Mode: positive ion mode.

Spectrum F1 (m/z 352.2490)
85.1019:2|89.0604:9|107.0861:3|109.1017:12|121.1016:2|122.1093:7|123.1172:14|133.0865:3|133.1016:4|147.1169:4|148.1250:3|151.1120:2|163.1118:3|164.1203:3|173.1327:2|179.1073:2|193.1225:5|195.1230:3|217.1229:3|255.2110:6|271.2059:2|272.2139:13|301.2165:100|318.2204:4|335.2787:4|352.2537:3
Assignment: Assigned ions: 255.2110 C19H27+, 193.1225 C12H17O2+, 123.1172 C9H15+, 109.1017 C8H13+. Best ion formula, uncertain: C20H34NO4+. Retention time: 573 s.

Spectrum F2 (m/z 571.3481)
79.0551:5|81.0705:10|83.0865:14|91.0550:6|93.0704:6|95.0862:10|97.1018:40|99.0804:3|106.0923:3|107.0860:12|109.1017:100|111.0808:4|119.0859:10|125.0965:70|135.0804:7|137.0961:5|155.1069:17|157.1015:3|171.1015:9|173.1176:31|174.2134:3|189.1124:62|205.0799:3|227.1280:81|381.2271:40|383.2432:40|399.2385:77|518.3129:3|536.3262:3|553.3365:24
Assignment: Best ion formula, uncertain: C30H51O10+. Retention time: 574 s.

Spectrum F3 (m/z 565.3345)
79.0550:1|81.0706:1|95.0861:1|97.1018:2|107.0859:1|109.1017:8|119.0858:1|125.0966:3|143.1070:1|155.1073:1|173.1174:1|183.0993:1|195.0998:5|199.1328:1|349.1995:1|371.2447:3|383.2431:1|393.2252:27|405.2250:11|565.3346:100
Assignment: Fragments with one fitting formula: 173.1174 C9H17O3+, 125.0966 C8H13O+, 109.1017 C8H13+, 97.1018 C7H13+. Retention time: 575 s.

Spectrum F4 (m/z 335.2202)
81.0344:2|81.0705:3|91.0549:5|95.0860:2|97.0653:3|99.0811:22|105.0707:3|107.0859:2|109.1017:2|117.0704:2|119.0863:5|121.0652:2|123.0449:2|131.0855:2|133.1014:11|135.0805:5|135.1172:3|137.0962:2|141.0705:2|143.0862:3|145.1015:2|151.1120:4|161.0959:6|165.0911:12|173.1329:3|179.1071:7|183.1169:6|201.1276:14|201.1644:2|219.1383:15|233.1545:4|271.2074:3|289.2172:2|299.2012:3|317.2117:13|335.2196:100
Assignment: Fragments with one fitting formula: 135.0805 C9H11O+, 133.1014 C10H13+, 119.0863 C9H11+, 99.0811 C6H11O+, 91.0549 C7H7+. Ranked ion formulas (unconfirmed): C18H32NaO4+ 0.12. Retention time: 582 s.

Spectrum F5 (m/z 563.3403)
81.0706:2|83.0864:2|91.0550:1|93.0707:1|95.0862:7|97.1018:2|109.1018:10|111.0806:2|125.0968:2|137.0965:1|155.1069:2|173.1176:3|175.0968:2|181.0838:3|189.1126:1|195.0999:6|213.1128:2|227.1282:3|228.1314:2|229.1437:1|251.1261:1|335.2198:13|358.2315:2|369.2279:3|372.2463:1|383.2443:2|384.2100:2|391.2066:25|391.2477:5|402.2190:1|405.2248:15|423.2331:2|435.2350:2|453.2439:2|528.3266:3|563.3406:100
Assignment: Fragments with one fitting formula: 173.1176 C9H17O3+, 125.0968 C8H13O+, 109.1018 C8H13+, 95.0862 C7H11+, 81.0706 C6H9+. Retention time: 582 s.

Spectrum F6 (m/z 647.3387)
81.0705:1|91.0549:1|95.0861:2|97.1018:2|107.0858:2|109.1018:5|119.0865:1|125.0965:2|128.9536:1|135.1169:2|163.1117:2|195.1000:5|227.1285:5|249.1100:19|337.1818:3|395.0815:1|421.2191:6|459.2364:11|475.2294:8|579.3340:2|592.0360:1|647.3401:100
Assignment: C33H52NaO11+; most likely C33H52O11 as [M+Na]+. No structure assigned. Another ion of the same compound would help confirm this. Estimated probability 0.74. Retention time: 576 s.

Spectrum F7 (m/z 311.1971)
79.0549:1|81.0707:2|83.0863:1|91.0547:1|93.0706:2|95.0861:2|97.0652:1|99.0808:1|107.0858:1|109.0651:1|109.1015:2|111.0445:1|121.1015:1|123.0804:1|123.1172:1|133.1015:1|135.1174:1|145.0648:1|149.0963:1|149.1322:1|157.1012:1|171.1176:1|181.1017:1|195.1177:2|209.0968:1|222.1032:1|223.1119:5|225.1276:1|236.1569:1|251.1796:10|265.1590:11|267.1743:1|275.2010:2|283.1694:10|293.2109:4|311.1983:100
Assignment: Best ion formula, uncertain: C16H27N2O4+. This spectrum alone may not be enough to confirm it. Retention time: 581 s.

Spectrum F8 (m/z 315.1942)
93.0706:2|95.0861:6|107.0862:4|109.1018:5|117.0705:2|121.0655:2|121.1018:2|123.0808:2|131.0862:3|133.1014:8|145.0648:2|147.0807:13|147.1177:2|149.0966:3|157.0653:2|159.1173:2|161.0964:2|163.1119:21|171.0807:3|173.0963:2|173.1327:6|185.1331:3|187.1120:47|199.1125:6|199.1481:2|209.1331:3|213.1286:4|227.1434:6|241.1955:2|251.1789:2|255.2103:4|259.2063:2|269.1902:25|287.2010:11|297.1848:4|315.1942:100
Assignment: Precursor loses CO to 287.2010, CH2O2 to 269.1902. Fragments with one fitting formula: 173.1327 C13H17+, 163.1119 C11H15O+, 133.1014 C10H13+, 109.1018 C8H13+, 95.0861 C7H11+. Retention time: 576 s.

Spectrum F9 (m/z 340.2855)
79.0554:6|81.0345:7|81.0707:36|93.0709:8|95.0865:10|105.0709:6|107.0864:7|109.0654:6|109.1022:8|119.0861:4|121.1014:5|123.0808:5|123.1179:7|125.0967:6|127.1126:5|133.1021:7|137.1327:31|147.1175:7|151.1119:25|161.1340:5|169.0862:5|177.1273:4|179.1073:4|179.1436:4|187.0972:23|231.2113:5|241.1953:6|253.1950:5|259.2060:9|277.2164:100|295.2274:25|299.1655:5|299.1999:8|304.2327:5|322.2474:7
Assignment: Precursor loses C2H7N to 295.2274. C20H38NO3+; most likely C20H34O3 as [M+NH4]+. No structure assigned. Estimated probability 0.88. Retention time: 585 s.

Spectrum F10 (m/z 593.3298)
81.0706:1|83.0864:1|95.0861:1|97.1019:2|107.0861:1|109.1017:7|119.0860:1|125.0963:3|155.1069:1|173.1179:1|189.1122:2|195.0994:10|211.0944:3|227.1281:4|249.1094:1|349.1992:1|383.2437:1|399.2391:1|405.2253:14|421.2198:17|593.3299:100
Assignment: Best ion formula, uncertain: C30H50NaO10+. Retention time: 577 s.

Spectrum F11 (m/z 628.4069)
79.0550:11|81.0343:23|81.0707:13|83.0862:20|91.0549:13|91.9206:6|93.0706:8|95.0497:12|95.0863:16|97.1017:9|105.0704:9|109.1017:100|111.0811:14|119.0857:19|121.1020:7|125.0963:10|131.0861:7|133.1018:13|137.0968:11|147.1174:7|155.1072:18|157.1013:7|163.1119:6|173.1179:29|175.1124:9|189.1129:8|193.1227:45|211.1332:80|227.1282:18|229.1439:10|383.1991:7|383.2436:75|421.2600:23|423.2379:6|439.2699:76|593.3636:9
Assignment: Fragments with one fitting formula: 173.1179 C9H17O3+, 119.0857 C9H11+, 109.1017 C8H13+, 83.0862 C6H11+, 81.0343 C5H5O+. Ranked ion formulas (unconfirmed): C33H58NO10+ 0.72. If right, neutral C33H54O10, [M+NH4]+. Retention time: 583 s.

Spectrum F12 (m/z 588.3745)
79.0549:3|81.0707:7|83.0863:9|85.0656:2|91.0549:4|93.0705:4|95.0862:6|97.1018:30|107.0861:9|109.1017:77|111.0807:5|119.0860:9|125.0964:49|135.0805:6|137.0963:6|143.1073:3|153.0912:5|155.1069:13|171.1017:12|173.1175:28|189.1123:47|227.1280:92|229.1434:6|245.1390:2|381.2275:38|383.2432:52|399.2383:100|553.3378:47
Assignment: Precursor loses H2O + NH3 to 553.3378. Fragments: 553.3378 C30H49O9+, 399.2383 C21H35O7+, 383.2432 C21H35O6+, 227.1280 C12H19O4+, 125.0964 C8H13O+, 109.1017 C8H13+. Best ion formula, uncertain: C30H54NO10+. Retention time: 575 s.

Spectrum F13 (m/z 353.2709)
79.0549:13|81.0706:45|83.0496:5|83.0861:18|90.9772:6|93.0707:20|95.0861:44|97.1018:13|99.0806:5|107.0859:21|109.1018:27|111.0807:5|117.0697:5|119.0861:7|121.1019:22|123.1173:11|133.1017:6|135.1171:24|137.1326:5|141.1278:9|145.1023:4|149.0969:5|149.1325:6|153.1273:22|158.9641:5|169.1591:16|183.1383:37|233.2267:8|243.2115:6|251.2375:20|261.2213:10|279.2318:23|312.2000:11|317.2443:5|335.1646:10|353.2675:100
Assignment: Fragments with one fitting formula: 135.1171 C10H15+, 121.1019 C9H13+, 109.1018 C8H13+, 95.0861 C7H11+, 81.0706 C6H9+. Retention time: 578 s.

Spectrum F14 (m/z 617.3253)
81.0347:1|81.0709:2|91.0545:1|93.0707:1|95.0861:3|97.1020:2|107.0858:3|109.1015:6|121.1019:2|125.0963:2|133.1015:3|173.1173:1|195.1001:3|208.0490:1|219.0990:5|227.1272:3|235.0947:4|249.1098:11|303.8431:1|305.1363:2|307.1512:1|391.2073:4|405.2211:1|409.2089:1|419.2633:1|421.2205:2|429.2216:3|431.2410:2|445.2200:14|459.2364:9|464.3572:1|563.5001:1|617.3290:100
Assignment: Fragments with one fitting formula: 133.1015 C10H13+, 109.1015 C8H13+, 107.0858 C8H11+, 97.1020 C7H13+, 95.0861 C7H11+. Retention time: 583 s.

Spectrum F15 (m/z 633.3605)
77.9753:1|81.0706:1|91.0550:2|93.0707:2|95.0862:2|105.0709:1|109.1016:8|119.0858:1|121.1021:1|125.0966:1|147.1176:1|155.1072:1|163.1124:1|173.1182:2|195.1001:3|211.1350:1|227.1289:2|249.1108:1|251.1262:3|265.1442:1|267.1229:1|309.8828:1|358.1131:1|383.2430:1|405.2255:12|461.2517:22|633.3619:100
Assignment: Fragments with one fitting formula: 173.1182 C9H17O3+, 109.1016 C8H13+, 95.0862 C7H11+, 93.0707 C7H9+, 91.0550 C7H7+. Retention time: 579 s.

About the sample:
Organism or sample type: Mus musculus
Acquired on: Q Exactive
Health: healthy
Material: feces
Extract: methanol-water (4:1)
Method: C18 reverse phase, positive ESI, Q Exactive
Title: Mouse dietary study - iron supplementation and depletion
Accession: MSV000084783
